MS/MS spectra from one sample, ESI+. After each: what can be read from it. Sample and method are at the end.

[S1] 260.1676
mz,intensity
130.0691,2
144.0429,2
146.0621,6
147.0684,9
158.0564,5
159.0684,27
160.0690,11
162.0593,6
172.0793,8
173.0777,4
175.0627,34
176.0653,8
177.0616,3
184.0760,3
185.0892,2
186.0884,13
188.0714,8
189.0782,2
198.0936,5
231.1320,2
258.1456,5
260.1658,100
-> Likely calcium adduct ion: CaC15H26N+. It comes off at 3.4 min.

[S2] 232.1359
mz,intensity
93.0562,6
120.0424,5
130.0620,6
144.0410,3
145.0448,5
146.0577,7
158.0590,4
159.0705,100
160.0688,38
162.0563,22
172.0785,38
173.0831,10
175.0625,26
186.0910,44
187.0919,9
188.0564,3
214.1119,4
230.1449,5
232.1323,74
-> Tentative composition C14H18NO2+. This scan alone may not settle the call. Some main peaks are unassigned, so the spectrum may be mixed. It comes off at 3.5 min.

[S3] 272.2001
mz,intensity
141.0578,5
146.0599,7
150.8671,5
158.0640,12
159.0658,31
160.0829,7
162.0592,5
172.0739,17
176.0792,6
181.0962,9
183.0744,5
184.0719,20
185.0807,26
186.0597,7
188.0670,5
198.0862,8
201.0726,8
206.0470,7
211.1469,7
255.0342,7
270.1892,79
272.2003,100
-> Ion C18H26NO+, likely [M+H]+ of C18H25NO; structure open. Some main peaks are unassigned, so the spectrum may be mixed. It comes off at 3.5 min.

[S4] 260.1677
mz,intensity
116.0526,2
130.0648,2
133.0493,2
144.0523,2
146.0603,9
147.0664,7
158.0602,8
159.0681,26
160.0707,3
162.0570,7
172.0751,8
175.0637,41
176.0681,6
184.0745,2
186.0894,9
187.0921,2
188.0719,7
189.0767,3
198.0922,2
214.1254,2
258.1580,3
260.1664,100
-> Likely calcium adduct ion: CaC15H26N+. It comes off at 3.7 min.

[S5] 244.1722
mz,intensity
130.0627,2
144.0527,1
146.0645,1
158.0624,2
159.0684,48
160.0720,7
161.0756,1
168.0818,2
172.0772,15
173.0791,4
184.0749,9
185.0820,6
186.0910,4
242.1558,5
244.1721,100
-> [M+H]+ of C16H21NO, probably HHQ, CCCCCCCc1cc(=O)c2ccccc2[nH]1. Likely class: Quinolines and derivatives. This scan alone may not settle the call. It comes off at 4.0 min.
Ranked candidates for C16H21NO [M+H]+: HHQ, CCCCCCCc1cc(=O)c2ccccc2[nH]1 (0.83) | something else (0.17)
Assigned peaks: 244.1721: precursor | 186.0910: C12H12NO+ (piece *CCCc1cc(=O)c2ccccc2[nH]1) | 172.0772: C11H10NO+ (piece *CCc1cc(=O)c2ccccc2[nH]1)

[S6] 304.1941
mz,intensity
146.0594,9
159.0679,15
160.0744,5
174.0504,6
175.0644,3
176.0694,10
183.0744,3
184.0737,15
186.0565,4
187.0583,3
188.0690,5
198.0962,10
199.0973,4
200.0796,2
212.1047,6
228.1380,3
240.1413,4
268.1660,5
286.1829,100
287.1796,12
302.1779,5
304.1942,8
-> Tentative composition C18H26NO3+. It comes off at 4.1 min.
Assigned peaks: 304.1942: precursor | 286.1829: C18H24NO2+ (loss of H2O) | 188.0690: C11H10NO2+ (loss of C7H16O) | 176.0694: C10H10NO2+ (loss of C8H16O) | 160.0744: C10H10NO+ (loss of C8H16O2) | 146.0594: C9H8NO+ (loss of C9H18O2)

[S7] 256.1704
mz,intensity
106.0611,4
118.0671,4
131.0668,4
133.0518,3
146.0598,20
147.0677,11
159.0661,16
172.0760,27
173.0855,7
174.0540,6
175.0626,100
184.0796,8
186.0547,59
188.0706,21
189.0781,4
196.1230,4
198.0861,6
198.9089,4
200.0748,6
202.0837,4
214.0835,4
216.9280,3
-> Ion formula C17H22NO+; adduct and structure open. Some main peaks are unassigned, so the spectrum may be mixed. It comes off at 4.2 min.

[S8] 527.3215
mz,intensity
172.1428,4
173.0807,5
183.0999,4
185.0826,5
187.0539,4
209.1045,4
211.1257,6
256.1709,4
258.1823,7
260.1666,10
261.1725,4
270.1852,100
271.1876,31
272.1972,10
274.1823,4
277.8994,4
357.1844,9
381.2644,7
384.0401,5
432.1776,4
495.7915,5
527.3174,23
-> [M+Na]+ of C26H48O9; a weak lead is Rha-C10-C10, CCCCCCCC(CC(=O)O)OC(=O)CC(CCCCCCC)OC1OC(C)C(O)C(O)C1O or something close to it. It comes off at 4.3 min.
Ranked candidates for C26H48O9 [M+Na]+: Rha-C10-C10, CCCCCCCC(CC(=O)O)OC(=O)CC(CCCCCCC)OC1OC(C)C(O)C(O)C1O (0.56) | something else (0.44)
Assigned peaks: 527.3174: precursor | 357.1844: C16H30NaO7+ (loss of C10H18O2) | 185.0826: C9H13O4+ | 173.0807: C8H13O4+

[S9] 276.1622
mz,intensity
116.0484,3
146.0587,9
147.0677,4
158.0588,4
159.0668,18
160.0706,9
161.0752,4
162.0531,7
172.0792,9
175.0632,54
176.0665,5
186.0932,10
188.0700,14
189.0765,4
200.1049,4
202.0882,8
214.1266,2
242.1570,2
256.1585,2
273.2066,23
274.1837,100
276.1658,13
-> Ion C16H22NO3+, likely [M+H]+ of C16H21NO3; structure open. It comes off at 4.4 min.

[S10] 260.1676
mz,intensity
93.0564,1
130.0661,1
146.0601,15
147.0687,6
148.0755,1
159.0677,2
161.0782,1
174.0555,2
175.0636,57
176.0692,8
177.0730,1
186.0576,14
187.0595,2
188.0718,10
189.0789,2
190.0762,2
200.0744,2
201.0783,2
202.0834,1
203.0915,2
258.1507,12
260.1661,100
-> [M+H]+ of C16H21NO2; best candidate, uncertain: 2-heptyl-3-hydroxy-4(1H)-Quinolone, CCCCCCCc1nc2ccccc2c(O)c1O. It comes off at 4.4 min.
Ranked candidates for C16H21NO2 [M+H]+: 2-heptyl-3-hydroxy-4(1H)-Quinolone, CCCCCCCc1nc2ccccc2c(O)c1O (0.53) | something else (0.47)
Assigned peaks: 260.1661: precursor | 188.0718: C11H10NO2+ (loss of C5H12) | 146.0601: C9H8NO+ (loss of C7H14O)

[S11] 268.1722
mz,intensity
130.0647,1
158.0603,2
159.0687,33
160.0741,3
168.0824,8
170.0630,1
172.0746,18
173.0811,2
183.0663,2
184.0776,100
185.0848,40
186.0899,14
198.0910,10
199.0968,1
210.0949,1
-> Ion C18H22NO+, likely [M+H]+ of C18H21NO; structure open. It comes off at 4.4 min.
Ranked candidates for C18H21NO [M+H]+: 2-nona-3,6-dienyl-1H-quinolin-4-one, CCC=CCC=CCCc1cc(=O)c2ccccc2[nH]1 (0.12) | CCCC(C)=C1CC1c1[nH]c2ccccc2c(=O)c1C (0.08) | CCCCC=C1CC1c1[nH]c2ccccc2c(=O)c1C (0.06) | something else (0.74)
Assigned peaks: 198.0910: C13H12NO+ (loss of C5H10) | 184.0776: C12H10NO+ (loss of C6H12) | 172.0746: C11H10NO+ (loss of C7H12) | 168.0824: C12H10N+ (loss of C6H12O)

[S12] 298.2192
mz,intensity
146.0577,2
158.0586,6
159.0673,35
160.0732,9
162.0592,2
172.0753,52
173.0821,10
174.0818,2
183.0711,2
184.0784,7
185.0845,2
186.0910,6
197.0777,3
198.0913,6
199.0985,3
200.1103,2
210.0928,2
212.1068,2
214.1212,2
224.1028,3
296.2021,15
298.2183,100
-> [M+H]+ of C20H27NO; a weak lead is CCCCCCCCC=CCc1cc(=O)c2ccccc2[nH]1 or something close to it. It comes off at 4.6 min.
Ranked candidates for C20H27NO [M+H]+: CCCCCCCCC=CCc1cc(=O)c2ccccc2[nH]1 (0.51) | 2-[(E)-dec-1-enyl]-1-methylquinolin-4-one, CCCCCCCCC=Cc1cc(=O)c2ccccc2n1C (0.06) | 2-octyl-1-prop-1-enylquinolin-4-one, CC=Cn1c(CCCCCCCC)cc(=O)c2ccccc21 (0.04) | something else (0.39)
Assigned peaks: 298.2183: precursor | 212.1068: C14H14NO+ (loss of C6H14) | 198.0913: C13H12NO+ (loss of C7H16) | 186.0910: C12H12NO+ (loss of C8H16) | 172.0753: C11H10NO+ (loss of C9H18) | 158.0586: C10H8NO+ (loss of C10H20)

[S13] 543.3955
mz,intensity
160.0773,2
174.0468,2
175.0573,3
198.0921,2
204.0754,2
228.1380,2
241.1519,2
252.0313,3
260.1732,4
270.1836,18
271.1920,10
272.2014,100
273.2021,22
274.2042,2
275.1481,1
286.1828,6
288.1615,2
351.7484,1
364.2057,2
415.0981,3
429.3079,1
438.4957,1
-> Tentative composition C36H51N2O2+. It comes off at 4.6 min.
Assigned peaks: 286.1828: C18H24NO2+ | 272.2014: C18H26NO+ | 270.1836: C18H24NO+

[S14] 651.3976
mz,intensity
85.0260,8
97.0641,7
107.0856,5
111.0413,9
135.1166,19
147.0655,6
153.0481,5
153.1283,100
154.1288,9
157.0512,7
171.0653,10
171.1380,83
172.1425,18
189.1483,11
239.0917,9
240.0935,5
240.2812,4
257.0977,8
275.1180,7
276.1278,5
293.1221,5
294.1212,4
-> [M+H]+ of C32H58O13; a weak lead is Rha-Rha-C10-C10, CCCCCCCC(CC(=O)O)OC(=O)CC(CCCCCCC)OC1OC(C)C(O)C(O)C1OC1OC(C)C(O)C(O)C1O or something close to it. Likely class: Fatty Acyls. It comes off at 4.8 min.
Ranked candidates for C32H58O13 [M+H]+: Rha-Rha-C10-C10, CCCCCCCC(CC(=O)O)OC(=O)CC(CCCCCCC)OC1OC(C)C(O)C(O)C1OC1OC(C)C(O)C(O)C1O (0.60) | CCCCCCCC(CC(=O)O)OC(=O)CC(CCCCCCC)OC1OC(C)C(O)C(OC2OC(C)C(O)C(O)C2O)C1O (0.12) | something else (0.28)
Assigned peaks: 293.1221: C12H21O8+ | 257.0977: C19H13O+ | 239.0917: C12H15O5+ | 189.1483: C10H21O3+ | 171.1380: C10H19O2+ | 171.0653: C8H11O4+ | 157.0512: C7H9O4+ | 153.1283: C10H17O+ | 147.0655: C6H11O4+ | 135.1166: C10H15+ | 107.0856: C8H11+ | 97.0641: C6H9O+

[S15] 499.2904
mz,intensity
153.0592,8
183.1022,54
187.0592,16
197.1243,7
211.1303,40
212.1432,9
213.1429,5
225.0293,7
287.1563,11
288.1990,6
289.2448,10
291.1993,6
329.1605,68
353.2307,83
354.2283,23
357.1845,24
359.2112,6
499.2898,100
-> Ion C24H44NaO9+, likely [M+Na]+ of C24H44O9; structure open. This scan alone may not settle the call. It comes off at 4.8 min.
Ranked candidates for C24H44O9 [M+Na]+: CCCCCCCC(CC(=O)O)OC(=O)CC(CCCCC)OC1OC(C)C(O)C(O)C1O (0.22) | something else (0.78)
Assigned peaks: 499.2898: precursor | 357.1845: C16H30NaO7+ (loss of C8H14O2) | 353.2307: C18H34NaO5+ (loss of C6H10O4) | 183.1022: C10H15O3+

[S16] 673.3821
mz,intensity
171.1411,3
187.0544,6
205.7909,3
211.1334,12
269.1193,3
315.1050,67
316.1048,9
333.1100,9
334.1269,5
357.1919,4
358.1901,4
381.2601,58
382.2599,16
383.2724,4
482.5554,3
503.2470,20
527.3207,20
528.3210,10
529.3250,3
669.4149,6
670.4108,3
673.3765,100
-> [M+Na]+ of C32H58O13; a weak lead is Rha-Rha-C10-C10, CCCCCCCC(CC(=O)O)OC(=O)CC(CCCCCCC)OC1OC(C)C(O)C(O)C1OC1OC(C)C(O)C(O)C1O or something close to it. It comes off at 4.9 min.
Ranked candidates for C32H58O13 [M+Na]+: Rha-Rha-C10-C10, CCCCCCCC(CC(=O)O)OC(=O)CC(CCCCCCC)OC1OC(C)C(O)C(O)C1OC1OC(C)C(O)C(O)C1O (0.65) | CCCCCCCC(CC(=O)O)OC(=O)CC(CCCCCCC)OC1OC(C)C(O)C(OC2OC(C)C(O)C(O)C2O)C1O (0.06) | CCCCCCCC(CC(=O)O)OC(=O)CC(CCCCCCC)OC1(OC2OC(C)C(O)C(O)C2O)COC(C)C(O)C1O (0.05) | CCCCCC(C)C(CC(=O)O)OC(=O)CC(OC1OC(C)C(O)C(O)C1OC1OC(C)C(O)C(O)C1O)C(C)CCCCC (0.04) | something else (0.20)
Assigned peaks: 673.3765: precursor | 383.2724: C20H40NaO5+ | 269.1193: C17H17O3+ | 211.1334: C12H19O3+

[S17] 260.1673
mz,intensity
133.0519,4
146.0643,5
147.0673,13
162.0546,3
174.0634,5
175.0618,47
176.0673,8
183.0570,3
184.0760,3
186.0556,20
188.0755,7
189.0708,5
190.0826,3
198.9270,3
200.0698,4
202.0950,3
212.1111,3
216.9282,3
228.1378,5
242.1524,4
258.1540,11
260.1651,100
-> Ion C16H22NO2+, likely [M+H]+ of C16H21NO2; structure open. It comes off at 5.0 min.

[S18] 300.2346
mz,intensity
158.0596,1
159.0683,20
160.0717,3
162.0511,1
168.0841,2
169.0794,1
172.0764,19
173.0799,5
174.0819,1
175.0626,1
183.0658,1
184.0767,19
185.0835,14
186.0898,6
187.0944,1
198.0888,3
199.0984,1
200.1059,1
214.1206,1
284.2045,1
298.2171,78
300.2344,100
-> Ion formula C20H30NO+; adduct and structure open. It comes off at 5.0 min.

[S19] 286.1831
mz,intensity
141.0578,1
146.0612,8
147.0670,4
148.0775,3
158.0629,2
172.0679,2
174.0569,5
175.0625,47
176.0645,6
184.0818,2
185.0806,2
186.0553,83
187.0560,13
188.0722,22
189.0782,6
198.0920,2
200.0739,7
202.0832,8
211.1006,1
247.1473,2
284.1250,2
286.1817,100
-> Likely calcium adduct ion: CaC15H29NNa+. It comes off at 5.2 min.

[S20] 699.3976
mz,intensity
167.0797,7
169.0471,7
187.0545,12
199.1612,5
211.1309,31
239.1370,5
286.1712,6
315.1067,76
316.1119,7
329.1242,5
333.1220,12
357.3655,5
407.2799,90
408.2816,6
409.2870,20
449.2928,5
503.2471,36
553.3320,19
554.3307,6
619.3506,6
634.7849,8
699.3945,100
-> Ion C34H60NaO13+, likely [M+Na]+ of C34H60O13; structure open. Likely class: Fatty Acyls. It comes off at 5.2 min.
Ranked candidates for C34H60O13 [M+Na]+: CCCCCCCC=CC(CC(=O)O)OC(=O)CC(CCCCCCC)OC1OC(C)C(O)C(O)C1OC1OC(C)C(O)C(O)C1O (in silico) (0.12) | something else (0.88)
Assigned peaks: 699.3945: precursor | 553.3320: C28H50NaO9+ (loss of C6H10O4) | 449.2928: C26H41O6+ | 169.0471: C6H10NaO4+

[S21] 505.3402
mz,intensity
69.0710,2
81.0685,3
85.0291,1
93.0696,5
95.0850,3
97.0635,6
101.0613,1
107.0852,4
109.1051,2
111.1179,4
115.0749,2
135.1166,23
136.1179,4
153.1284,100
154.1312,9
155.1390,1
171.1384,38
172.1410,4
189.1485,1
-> Likely Rha-C10-C10, CCCCCCCC(CC(=O)O)OC(=O)CC(CCCCCCC)OC1OC(C)C(O)C(O)C1O or a close isomer (C26H48O9, [M+H]+). Likely class: Fatty Acyls. It comes off at 5.3 min.
Ranked candidates for C26H48O9 [M+H]+: Rha-C10-C10, CCCCCCCC(CC(=O)O)OC(=O)CC(CCCCCCC)OC1OC(C)C(O)C(O)C1O (0.80) | something else (0.20)
Assigned peaks: 171.1384: C10H19O2+ | 153.1284: C10H17O+ | 135.1166: C10H15+ | 107.0852: C8H11+ | 97.0635: C6H9O+ | 93.0696: C7H9+

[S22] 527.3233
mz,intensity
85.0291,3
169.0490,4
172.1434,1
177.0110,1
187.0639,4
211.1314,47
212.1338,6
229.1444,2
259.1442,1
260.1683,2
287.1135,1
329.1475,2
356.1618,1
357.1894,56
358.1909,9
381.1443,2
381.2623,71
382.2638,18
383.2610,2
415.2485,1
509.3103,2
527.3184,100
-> Likely Rha-C10-C10, CCCCCCCC(CC(=O)O)OC(=O)CC(CCCCCCC)OC1OC(C)C(O)C(O)C1O or a close isomer (C26H48O9, [M+Na]+). Likely class: Fatty Acyls. It comes off at 5.3 min.
Ranked candidates for C26H48O9 [M+Na]+: Rha-C10-C10, CCCCCCCC(CC(=O)O)OC(=O)CC(CCCCCCC)OC1OC(C)C(O)C(O)C1O (0.80) | something else (0.20)

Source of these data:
Sample origin: Pseudomonas aeruginosa
Mass spectrometer: microTOF LC
Extract: ethyl acetate/methanol
Genotype: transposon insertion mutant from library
Strain: PA14
Study: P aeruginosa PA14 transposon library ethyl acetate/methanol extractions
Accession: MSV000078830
